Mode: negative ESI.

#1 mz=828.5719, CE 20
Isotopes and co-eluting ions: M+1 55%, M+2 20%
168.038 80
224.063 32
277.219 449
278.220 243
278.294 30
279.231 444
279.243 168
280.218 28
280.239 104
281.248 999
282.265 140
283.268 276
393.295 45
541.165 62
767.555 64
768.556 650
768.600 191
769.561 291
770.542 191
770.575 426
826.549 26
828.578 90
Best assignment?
Ion C45H83NO10P-, likely [M+HCOO]- of C44H82NO8P; structure open. Estimated probability 0.76. RT 4.3 min.
Annotated peaks: m/z 277.219 C18H29O2- | m/z 279.231 C18H31O2- | m/z 281.248 C18H33O2- | m/z 768.556 C43H79NO8P- (C2H4O2 lost) | m/z 828.578 C45H83NO10P- (precursor)

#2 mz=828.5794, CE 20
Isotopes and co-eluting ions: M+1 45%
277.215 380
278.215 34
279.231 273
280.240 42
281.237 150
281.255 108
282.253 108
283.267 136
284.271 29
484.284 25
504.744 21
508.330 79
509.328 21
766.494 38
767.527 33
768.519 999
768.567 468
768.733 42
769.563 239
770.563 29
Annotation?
Ion C45H83NO10P-, likely [M+HCOO]- of C44H82NO8P; structure open. Estimated probability 0.84. RT 4.4 min.
Annotated peaks: m/z 277.215 C18H29O2- | m/z 279.231 C18H31O2- | m/z 508.330 C28H46NO7- | m/z 768.519 C42H75NO9P- (C3H8O lost)

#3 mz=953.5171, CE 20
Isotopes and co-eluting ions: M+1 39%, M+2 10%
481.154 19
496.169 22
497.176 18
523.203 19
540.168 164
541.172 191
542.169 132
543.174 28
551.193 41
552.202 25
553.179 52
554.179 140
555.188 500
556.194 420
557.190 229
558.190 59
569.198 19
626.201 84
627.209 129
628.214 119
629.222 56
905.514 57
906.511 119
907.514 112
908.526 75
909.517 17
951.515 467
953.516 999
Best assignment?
Mass differences fit CH2O2 to 907.514, CH4S to 905.514. RT 4.4 min.

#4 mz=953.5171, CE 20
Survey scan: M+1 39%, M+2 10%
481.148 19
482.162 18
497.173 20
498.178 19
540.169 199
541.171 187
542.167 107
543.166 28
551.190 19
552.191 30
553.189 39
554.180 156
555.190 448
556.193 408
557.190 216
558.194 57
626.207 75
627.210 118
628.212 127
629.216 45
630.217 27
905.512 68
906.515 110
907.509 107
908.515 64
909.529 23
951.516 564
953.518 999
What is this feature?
Mass differences fit CH2O2 to 907.509, CH4S to 905.512. RT 4.4 min.

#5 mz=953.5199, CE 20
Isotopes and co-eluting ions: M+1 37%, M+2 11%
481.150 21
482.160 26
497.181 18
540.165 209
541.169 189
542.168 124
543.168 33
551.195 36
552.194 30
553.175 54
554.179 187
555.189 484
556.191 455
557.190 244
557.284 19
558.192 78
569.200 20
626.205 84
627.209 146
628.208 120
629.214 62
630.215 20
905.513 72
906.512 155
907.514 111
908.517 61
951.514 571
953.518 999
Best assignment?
Mass differences fit CH2O2 to 907.514, CH4S to 905.513. RT 4.5 min.

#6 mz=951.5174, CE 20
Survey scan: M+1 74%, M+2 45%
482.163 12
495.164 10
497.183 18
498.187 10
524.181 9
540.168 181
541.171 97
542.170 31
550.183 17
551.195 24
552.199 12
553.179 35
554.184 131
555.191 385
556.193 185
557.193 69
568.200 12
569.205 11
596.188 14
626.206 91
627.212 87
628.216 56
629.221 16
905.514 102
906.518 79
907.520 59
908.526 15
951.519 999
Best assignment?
Mass differences fit CO2 to 907.520, CH2O2 to 905.514. RT 4.5 min.

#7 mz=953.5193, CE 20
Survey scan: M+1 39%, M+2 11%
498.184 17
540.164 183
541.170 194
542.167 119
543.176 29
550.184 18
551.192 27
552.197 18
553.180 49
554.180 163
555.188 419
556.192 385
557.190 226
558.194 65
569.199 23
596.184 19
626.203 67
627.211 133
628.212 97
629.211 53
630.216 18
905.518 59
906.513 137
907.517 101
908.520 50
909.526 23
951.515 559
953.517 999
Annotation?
Mass differences fit CH2O2 to 907.517, CH4S to 905.518. RT 4.5 min.

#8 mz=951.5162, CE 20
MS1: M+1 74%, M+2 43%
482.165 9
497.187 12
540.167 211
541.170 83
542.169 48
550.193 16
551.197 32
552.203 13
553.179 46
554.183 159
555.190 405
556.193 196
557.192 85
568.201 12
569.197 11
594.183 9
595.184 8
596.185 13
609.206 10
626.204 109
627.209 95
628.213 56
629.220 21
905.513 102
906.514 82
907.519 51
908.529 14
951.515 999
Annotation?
Mass differences fit CO2 to 907.519, CH2O2 to 905.513. RT 4.5 min.

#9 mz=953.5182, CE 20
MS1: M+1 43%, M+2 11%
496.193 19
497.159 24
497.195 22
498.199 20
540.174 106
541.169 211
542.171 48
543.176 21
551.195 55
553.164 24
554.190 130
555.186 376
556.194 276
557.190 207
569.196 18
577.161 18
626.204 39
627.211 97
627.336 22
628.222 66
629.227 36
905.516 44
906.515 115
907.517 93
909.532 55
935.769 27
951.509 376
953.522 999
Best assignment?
Mass differences fit CO2 to 909.532, CH4S to 905.516. RT 4.5 min.

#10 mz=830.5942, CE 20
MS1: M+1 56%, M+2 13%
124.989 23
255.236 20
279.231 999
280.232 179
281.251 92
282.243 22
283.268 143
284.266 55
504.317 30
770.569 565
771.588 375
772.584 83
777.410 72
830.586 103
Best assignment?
Ion formula C45H85NO10P-; adduct and structure open. RT 4.7 min.

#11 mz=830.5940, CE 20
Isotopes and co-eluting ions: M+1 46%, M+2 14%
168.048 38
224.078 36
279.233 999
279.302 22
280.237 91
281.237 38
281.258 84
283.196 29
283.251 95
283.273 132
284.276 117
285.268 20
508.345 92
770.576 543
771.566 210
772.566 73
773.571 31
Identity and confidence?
Ion C45H85NO10P-, likely [M+HCOO]- of C44H84NO8P; structure open. RT 4.7 min.

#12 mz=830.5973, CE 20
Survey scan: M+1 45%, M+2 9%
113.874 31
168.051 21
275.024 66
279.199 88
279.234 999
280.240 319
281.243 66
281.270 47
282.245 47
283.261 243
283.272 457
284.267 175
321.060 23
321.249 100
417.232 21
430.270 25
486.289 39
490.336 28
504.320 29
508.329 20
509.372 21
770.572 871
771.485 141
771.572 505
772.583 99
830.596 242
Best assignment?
Ion C45H85NO10P-, likely [M+HCOO]- of C44H84NO8P; structure open. Estimated probability 0.84. RT 4.7 min.
Annotated peaks: m/z 279.234 C18H31O2- | m/z 770.572 C43H81NO8P- (C2H4O2 lost) | m/z 772.583 C43H83NO8P- (C2H2O2 lost) | m/z 830.596 C45H85NO10P- (precursor)

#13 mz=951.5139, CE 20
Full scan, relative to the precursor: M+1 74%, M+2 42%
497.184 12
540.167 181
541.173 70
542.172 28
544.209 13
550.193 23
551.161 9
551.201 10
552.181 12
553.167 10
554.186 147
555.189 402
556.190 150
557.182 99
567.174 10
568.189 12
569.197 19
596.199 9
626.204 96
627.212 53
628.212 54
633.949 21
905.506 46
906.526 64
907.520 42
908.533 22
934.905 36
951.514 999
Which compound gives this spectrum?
Mass differences fit CO2 to 907.520, CH2O2 to 905.506. RT 4.7 min.

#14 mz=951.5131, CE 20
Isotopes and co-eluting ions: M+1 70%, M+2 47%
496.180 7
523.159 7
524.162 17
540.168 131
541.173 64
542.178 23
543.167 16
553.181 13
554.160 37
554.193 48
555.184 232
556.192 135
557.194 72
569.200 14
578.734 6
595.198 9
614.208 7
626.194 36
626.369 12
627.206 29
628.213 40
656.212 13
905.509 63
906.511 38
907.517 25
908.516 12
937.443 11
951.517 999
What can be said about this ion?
Mass differences fit CO2 to 907.517, CH2O2 to 905.509. RT 4.7 min.

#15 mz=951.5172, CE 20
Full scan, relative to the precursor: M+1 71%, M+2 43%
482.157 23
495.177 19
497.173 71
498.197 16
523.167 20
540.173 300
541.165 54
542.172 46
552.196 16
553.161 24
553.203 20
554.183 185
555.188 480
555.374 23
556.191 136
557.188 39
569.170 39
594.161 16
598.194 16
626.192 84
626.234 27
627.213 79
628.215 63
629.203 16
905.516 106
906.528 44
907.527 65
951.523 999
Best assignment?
Mass differences fit CO2 to 907.527, CH2O2 to 905.516. RT 4.8 min.

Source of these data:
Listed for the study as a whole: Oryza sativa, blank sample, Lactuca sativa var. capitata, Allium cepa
MS platform: Waters Xevo G2 Q-Tof
Sample: organism: Allium tuberosum; tissue: leaf, stem; growth med: soil (promix and vermiculite)
Dataset: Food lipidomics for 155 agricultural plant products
